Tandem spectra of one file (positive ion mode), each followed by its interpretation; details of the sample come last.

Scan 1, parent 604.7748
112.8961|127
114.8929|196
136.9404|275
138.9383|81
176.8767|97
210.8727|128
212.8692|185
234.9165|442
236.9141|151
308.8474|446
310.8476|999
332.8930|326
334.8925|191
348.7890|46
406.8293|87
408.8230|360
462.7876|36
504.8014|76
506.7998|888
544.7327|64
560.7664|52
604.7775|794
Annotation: Likely inorganic or metal-containing ion. Confidence 0.80. RT 0.4 min.

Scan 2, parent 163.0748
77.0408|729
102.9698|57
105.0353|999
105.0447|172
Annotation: Best ion formula, uncertain: C10H11O2+. Some main peaks are unassigned, so the spectrum may be mixed. RT 0.6 min.

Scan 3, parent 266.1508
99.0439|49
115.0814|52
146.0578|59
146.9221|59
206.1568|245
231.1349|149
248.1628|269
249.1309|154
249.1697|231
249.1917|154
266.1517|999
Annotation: Composition C13H25KNO2+; not identified further. Another ion of the same compound would help confirm this. RT 0.6 min.

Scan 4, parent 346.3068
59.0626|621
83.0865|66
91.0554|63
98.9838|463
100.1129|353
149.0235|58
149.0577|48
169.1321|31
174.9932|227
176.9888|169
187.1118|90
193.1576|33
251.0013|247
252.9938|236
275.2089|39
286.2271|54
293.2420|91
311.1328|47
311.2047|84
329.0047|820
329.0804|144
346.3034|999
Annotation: Small ions: 100.1129 C6H14N+, 83.0865 C6H11+. RT 0.6 min.

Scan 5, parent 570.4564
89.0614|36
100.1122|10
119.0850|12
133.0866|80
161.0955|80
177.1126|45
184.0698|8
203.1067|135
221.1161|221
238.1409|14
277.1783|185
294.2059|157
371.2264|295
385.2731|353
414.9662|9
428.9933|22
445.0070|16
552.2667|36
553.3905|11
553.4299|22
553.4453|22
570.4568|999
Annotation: Best ion formula, uncertain: C29H64NO9+. This spectrum alone may not be enough to confirm it. RT 1.0 min.

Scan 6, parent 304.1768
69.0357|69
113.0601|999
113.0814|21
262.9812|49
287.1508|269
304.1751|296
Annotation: [M+NH4]+ of C14H22O6; a weak lead is C=C(C)C(=O)OCCOCCOCCOC(=O)C(=C)C or something close to it. Likely class: Carboxylic acids and derivatives. Confidence 0.52. RT 1.1 min.
Chance of each structure for C14H22O6 [M+NH4]+: C=C(C)C(=O)OCCOCCOCCOC(=O)C(=C)C: 0.47; none of these: 0.53

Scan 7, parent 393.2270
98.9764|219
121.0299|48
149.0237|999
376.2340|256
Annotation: Best ion formula, uncertain: C22H33O6+. Confidence 0.85. RT 1.1 min.
Chance of each structure for C22H32O6 [M+H]+: CCCCCCCOC(=O)c1ccccc1C(=O)OCC1(CC)COCOC1: 0.06; CCCCCCOC(=O)COC(=O)c1ccccc1C(=O)OCCCCCC: 0.05; none of these: 0.89

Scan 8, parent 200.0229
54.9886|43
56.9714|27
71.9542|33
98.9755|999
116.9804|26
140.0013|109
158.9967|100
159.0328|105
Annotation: Reads as calcium adduct ion (CaC6H10NO4+). Confidence 0.80. RT 1.4 min.

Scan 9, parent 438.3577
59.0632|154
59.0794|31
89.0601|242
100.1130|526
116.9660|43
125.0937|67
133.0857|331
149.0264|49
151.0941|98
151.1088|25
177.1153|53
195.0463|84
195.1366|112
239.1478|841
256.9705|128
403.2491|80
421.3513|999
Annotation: Small ions: 100.1130 C6H14N+, 89.0601 C4H9O2+. Commonly read as 89.0601 (polyethylene glycol unit), though other structures fit. RT 1.4 min.

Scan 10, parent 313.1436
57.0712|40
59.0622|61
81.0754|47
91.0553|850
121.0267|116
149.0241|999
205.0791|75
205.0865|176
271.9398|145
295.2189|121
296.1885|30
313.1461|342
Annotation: Likely Benzyl butyl phthalate, CCCCOC(=O)c1ccccc1C(=O)OCc1ccccc1 or a close isomer (C19H20O4, [M+H]+). Likely class: Benzene and substituted derivatives. Confidence 0.79. RT 1.6 min.
Chance of each structure for C19H20O4 [M+H]+: Benzyl butyl phthalate, CCCCOC(=O)c1ccccc1C(=O)OCc1ccccc1: 0.44; none of these: 0.56

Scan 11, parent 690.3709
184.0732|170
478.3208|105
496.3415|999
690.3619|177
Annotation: Formula candidates: C30H62NO12P2+ (score 0.16, explains 90%). RT 1.8 min.

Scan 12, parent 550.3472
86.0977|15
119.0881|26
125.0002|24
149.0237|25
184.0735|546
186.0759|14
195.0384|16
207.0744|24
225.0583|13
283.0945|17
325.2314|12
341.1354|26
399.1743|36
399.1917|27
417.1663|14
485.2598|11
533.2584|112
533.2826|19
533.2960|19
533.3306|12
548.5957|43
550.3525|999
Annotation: Formula candidates: C27H53NO8P+ (score 0.08, explains 54%). RT 2.0 min.

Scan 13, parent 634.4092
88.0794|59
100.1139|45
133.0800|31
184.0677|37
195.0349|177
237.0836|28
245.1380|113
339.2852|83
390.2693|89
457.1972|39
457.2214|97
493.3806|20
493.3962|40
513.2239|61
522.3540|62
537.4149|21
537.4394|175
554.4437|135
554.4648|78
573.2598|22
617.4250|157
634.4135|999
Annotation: Mass differences fit HPO3 to 554.4437. RT 2.0 min.

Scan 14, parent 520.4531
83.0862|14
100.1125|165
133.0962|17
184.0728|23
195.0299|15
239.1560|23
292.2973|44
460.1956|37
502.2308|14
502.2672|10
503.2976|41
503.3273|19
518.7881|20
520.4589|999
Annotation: Small ions: 100.1125 C6H14N+, 83.0862 C6H11+. RT 2.3 min.

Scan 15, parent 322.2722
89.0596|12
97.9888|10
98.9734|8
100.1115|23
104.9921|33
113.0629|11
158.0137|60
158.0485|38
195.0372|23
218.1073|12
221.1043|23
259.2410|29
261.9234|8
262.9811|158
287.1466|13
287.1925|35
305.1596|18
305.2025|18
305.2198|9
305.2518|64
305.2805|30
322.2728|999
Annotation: Best ion formula, uncertain: C18H37NNaO2+. Another ion of the same compound would help confirm this. RT 2.5 min.

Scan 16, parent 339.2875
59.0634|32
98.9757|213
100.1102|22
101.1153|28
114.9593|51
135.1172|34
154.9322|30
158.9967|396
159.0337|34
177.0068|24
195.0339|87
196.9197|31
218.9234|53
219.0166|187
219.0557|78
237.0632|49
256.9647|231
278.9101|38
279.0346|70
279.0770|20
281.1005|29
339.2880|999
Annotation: Best ion formula, uncertain: C21H39O3+. A better scan would help confirm this. RT 2.9 min.

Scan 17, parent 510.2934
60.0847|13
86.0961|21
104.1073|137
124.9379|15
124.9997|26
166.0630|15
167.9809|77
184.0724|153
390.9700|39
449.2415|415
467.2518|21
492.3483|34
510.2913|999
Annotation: Small ions: 104.1073 C5H14NO+, 86.0961 C5H12N+. Commonly read as 104.1073 (choline), though other structures fit. RT 3.0 min.

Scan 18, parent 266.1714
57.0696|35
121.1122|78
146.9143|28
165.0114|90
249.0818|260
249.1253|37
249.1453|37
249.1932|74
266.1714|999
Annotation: Best ion formula, uncertain: C13H25NNaO3+. Another ion of the same compound would help confirm this. RT 3.4 min.

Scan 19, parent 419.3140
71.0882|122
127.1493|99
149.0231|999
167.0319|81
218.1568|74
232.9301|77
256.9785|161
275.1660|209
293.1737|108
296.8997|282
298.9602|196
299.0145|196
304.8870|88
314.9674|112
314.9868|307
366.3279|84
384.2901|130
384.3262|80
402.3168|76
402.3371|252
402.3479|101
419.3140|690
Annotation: Composition C26H43O4+; not identified further. RT 3.5 min.

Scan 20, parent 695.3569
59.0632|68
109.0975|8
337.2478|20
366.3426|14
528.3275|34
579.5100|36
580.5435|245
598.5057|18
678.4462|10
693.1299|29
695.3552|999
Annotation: Best ion formula, uncertain: C35H57N2O8P2+. Another ion of the same compound would help confirm this. RT 3.6 min.

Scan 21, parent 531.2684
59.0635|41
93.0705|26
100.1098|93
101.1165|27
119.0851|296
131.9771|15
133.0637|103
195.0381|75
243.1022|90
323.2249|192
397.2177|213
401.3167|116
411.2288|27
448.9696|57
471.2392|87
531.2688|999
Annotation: Small ions: 119.0851 C9H11+, 93.0705 C7H9+. RT 3.7 min.

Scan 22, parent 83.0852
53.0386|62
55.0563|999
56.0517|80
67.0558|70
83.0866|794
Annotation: Best ion formula, uncertain: C6H11+. Another ion of the same compound would help confirm this. RT 4.0 min.

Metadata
Sample origin: Mus musculus
Method: QTOF positive mode
Material: sciatic nerve
Genotype: wild type
Treatment: high-fat diet (54% kcal lard)
Time: 36 weeks of age
Strain: BL6 (C57BL/6J)
Data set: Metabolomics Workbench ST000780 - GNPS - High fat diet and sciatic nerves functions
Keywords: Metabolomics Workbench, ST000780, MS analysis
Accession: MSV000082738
